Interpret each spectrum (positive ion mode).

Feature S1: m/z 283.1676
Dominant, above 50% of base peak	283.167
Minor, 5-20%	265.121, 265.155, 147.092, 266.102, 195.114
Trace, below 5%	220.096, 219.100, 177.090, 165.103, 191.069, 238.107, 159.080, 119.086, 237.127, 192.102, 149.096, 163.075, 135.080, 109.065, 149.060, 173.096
Neutral losses: C2H6O to 237.127. Small ions: 149.096 C10H13O+, 147.092 C9H11N2+, 119.086 C9H11+. Observed at 152 s.

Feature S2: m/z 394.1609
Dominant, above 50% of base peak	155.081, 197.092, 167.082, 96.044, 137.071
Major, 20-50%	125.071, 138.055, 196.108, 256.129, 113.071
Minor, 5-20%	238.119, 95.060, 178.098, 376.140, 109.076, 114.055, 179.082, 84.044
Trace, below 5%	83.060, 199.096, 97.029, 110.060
Tentative composition C18H24N3O7+. (p = 0.60). Observed at 163 s.

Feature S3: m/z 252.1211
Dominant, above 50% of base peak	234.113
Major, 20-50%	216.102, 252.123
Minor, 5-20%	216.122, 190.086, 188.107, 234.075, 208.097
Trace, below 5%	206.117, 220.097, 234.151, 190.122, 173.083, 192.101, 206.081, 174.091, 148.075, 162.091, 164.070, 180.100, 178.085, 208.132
Main product ions: 234.113 C13H16NO3+, 216.102 C13H14NO2+, 208.097 C11H14NO3+, 190.086 C11H12NO2+, 188.107 C12H14NO+. Tentative composition C13H18NO4+. (p = 0.79). Observed at 148 s.

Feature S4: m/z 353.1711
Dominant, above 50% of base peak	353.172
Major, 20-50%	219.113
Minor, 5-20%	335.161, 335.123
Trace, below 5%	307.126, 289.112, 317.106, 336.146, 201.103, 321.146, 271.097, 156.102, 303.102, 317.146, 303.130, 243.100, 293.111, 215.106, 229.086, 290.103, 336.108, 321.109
Neutral losses: H2O to 335.161. Candidate ion formulas, none certain: C17H25N2O6+, score 0.81. Top candidate: [M+H]+ of C17H24N2O6. If C17H25N2O6+: fragment formulas: 336.146 C17H22NO6+, 335.161 C17H23N2O5+, 219.113 C12H15N2O2+, 201.103 C12H13N2O+. Observed at 155 s.

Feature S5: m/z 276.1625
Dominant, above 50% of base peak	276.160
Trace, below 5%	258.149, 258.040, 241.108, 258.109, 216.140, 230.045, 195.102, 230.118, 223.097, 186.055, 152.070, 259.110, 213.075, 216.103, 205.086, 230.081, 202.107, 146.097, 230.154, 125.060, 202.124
No annotation. Observed at 154 s.

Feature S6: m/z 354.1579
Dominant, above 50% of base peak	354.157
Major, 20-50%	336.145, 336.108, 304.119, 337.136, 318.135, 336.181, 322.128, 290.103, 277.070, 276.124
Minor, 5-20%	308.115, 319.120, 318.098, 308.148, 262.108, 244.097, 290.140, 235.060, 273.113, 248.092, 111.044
Neutral losses: H2O + NH3 to 319.120. Small ions: 111.044 C6H7O2+. Observed at 162 s.

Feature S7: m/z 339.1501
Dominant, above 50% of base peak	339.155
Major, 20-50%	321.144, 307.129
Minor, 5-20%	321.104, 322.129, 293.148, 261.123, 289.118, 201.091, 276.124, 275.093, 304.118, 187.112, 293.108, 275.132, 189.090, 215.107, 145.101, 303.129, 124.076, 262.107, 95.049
Probably not a sample metabolite as such: calcium adduct ion, CaC11H29N3O4S+. (p = 0.60). Observed at 163 s.

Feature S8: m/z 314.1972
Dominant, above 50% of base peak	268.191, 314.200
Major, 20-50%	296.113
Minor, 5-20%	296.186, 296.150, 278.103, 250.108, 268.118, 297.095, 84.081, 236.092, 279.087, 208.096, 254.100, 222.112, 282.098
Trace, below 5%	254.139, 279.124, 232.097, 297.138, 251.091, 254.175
Candidate ion formulas, none certain: C16H28NO5+, score 0.69. Top candidate: [M+H]+ of C16H27NO5. If C16H28NO5+: main product ions: 296.186 C16H26NO4+, 268.191 C15H26NO3+, 254.175 C14H24NO3+, 254.139 C13H20NO4+, 84.081 C5H10N+. Observed at 160 s.

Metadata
Source given for the study: environmental samples
Mass spectrometer: Q Exactive
Method: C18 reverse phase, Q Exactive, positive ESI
Extract: solid phase extraction (PPL), methanol
Material: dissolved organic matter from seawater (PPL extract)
Study: Lab ETNP 2017 and 2018
